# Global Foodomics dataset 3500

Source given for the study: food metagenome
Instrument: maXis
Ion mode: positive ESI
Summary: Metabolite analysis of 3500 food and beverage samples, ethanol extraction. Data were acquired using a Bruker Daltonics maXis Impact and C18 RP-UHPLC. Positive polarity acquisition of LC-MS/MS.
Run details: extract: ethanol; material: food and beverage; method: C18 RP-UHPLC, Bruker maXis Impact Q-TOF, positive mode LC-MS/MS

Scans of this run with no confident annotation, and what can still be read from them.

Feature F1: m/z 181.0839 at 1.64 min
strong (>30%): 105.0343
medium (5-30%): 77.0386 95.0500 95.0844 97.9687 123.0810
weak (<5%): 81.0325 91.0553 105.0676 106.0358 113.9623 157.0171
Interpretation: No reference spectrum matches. Formula: undetermined.

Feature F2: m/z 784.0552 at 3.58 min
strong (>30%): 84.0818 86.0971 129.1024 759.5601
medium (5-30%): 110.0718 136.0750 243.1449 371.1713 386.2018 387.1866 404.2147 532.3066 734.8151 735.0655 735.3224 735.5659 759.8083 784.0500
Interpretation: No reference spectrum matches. Formula: undetermined. Small ions: 129.1024 C6H13N2O+, 110.0718 C5H8N3+, 86.0971 C5H12N+.

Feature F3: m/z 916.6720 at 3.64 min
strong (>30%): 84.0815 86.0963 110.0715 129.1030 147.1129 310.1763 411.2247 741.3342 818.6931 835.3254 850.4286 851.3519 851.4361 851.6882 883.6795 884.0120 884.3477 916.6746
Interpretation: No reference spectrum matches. Formula: undetermined. Small ions: 147.1129 C6H15N2O2+, 129.1030 C6H13N2O+, 110.0715 C5H8N3+, 86.0963 C5H12N+, 84.0815 C5H10N+.

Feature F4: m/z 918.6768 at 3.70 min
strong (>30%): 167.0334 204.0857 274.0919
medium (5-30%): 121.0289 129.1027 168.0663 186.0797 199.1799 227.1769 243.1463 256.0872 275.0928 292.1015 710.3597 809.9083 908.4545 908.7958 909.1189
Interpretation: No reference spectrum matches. Formula: undetermined. Small ions: 168.0663 C8H10NO3+, 129.1027 C6H13N2O+.

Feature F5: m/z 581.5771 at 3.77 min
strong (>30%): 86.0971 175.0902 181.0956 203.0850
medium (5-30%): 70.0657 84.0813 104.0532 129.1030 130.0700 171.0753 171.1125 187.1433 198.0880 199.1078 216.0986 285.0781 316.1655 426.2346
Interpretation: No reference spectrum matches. Formula: undetermined. Small ions: 129.1030 C6H13N2O+, 86.0971 C5H12N+, 84.0813 C5H10N+, 70.0657 C4H8N+.

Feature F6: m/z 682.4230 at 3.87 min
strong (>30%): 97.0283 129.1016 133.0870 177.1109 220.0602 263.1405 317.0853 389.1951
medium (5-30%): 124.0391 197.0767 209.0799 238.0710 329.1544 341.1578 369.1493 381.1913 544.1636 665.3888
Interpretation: Best ion formula, uncertain: C29H64NO16+. The call may need more than this one scan.

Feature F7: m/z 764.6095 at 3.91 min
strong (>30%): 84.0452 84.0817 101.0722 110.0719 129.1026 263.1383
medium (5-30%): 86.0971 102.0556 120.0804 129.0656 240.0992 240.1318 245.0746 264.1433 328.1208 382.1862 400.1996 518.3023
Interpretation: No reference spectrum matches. Formula: undetermined. Small ions: 129.1026 C6H13N2O+, 129.0656 C5H9N2O2+, 110.0719 C5H8N3+, 102.0556 C4H8NO2+, 86.0971 C5H12N+.

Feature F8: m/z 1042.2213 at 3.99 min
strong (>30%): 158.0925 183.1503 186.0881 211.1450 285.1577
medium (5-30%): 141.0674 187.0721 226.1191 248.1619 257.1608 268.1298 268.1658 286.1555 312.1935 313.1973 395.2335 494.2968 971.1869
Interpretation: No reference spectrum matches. Formula: undetermined. Small ions: 158.0925 C6H12N3O2+.

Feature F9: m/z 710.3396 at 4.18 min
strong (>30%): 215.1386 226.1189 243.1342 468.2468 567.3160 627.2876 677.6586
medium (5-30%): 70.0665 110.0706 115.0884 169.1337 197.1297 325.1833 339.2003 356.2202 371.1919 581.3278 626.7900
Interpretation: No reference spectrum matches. Formula: undetermined. Small ions: 169.1337 C9H17N2O+.

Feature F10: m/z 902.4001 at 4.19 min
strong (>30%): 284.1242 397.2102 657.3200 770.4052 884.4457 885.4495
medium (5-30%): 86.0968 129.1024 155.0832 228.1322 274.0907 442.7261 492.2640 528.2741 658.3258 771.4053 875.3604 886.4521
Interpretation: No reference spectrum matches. Formula: undetermined. Small ions: 129.1024 C6H13N2O+, 86.0968 C5H12N+.

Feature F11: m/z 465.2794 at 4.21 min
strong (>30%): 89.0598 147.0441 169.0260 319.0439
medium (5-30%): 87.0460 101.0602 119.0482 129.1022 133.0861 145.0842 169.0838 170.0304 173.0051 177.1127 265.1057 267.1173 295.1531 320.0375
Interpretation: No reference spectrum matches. Formula: undetermined. Small ions: 133.0861 C6H13O3+, 129.1022 C6H13N2O+, 101.0602 C5H9O2+, 89.0598 C4H9O2+.

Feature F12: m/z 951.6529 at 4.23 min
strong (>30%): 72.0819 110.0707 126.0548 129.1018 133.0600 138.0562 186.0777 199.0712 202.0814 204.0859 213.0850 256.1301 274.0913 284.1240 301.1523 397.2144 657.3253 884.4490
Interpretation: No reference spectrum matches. Formula: undetermined. Small ions: 126.0548 C6H8NO2+.

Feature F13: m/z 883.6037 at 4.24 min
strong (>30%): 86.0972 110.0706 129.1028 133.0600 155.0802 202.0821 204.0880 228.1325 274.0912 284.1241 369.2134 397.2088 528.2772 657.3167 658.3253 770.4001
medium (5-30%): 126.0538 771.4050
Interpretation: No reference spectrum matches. Formula: undetermined. Small ions: 129.1028 C6H13N2O+.

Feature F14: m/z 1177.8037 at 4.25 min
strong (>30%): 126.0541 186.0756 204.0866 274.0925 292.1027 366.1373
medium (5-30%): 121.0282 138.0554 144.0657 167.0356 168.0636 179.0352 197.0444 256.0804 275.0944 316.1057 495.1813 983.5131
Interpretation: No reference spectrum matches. Formula: undetermined. Small ions: 144.0657 C6H10NO3+, 138.0554 C7H8NO2+.

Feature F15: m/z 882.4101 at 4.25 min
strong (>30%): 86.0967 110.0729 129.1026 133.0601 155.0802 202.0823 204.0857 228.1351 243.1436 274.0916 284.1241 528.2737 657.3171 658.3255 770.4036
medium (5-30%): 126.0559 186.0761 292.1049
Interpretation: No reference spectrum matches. Formula: undetermined. Small ions: 129.1026 C6H13N2O+, 86.0967 C5H12N+.

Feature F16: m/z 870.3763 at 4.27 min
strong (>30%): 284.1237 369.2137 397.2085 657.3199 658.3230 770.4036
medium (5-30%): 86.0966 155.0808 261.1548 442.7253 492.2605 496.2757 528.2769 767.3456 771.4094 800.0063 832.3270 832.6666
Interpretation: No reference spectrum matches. Formula: undetermined. Small ions: 86.0966 C5H12N+.

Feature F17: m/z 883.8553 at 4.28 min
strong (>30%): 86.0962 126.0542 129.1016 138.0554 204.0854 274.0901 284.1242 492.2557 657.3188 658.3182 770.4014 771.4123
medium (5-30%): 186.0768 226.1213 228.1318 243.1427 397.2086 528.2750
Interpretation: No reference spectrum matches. Formula: undetermined. Small ions: 138.0554 C7H8NO2+, 86.0962 C5H12N+.

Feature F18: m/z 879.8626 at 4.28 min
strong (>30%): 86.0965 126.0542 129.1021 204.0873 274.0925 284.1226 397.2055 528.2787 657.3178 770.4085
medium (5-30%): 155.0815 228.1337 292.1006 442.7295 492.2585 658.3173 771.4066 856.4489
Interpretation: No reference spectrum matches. Formula: undetermined. Small ions: 155.0815 C7H11N2O2+, 129.1021 C6H13N2O+, 86.0965 C5H12N+.

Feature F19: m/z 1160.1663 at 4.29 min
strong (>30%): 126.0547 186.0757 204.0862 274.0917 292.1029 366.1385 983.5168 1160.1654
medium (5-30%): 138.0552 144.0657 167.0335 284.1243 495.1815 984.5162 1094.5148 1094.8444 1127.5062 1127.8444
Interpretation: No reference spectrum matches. Formula: undetermined. Small ions: 144.0657 C6H10NO3+, 138.0552 C7H8NO2+.

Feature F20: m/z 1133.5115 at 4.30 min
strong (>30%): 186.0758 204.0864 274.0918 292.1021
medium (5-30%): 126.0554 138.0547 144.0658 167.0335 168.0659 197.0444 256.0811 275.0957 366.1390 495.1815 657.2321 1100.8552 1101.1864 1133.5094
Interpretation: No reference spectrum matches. Formula: undetermined. Small ions: 168.0659 C8H10NO3+, 144.0658 C6H10NO3+, 126.0554 C6H8NO2+.

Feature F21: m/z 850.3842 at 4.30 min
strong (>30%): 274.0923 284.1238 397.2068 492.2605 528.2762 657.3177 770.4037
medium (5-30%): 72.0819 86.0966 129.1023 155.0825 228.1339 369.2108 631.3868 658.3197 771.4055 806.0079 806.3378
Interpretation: Best ion formula, uncertain: C50H52N5O8+. This ion alone may not settle the call.
Fragment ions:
  86.0966 C5H12N+
  129.1023 C6H13N2O+
  155.0825 C7H11N2O2+
  228.1339 C10H18N3O3+
  274.0923 C11H16NO7+
  284.1238 C12H18N3O5+
  657.3177 C38H45N2O8+

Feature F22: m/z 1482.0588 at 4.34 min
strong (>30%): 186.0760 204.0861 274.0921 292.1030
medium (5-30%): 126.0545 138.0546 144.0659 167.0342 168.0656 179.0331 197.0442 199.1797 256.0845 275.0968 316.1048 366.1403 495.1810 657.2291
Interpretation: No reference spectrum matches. Formula: undetermined. Small ions: 168.0656 C8H10NO3+, 144.0659 C6H10NO3+.

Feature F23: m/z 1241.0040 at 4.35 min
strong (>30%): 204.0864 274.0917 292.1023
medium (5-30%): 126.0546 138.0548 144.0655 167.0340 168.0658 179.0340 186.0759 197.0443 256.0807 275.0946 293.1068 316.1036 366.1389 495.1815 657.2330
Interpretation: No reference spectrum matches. Formula: undetermined. Small ions: 168.0658 C8H10NO3+, 144.0655 C6H10NO3+, 138.0548 C7H8NO2+.

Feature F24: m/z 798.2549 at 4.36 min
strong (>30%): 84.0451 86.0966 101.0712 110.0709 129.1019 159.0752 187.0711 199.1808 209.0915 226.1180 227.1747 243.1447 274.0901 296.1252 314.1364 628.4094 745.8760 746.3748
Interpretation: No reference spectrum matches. Formula: undetermined. Small ions: 110.0709 C5H8N3+, 101.0712 C4H9N2O+, 86.0966 C5H12N+, 84.0451 C4H6NO+.

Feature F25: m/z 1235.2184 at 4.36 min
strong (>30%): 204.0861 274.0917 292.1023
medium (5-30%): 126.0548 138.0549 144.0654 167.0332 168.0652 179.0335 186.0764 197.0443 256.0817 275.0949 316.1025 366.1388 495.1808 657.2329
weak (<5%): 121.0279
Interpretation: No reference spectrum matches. Formula: undetermined. Small ions: 144.0654 C6H10NO3+, 138.0549 C7H8NO2+, 126.0548 C6H8NO2+.
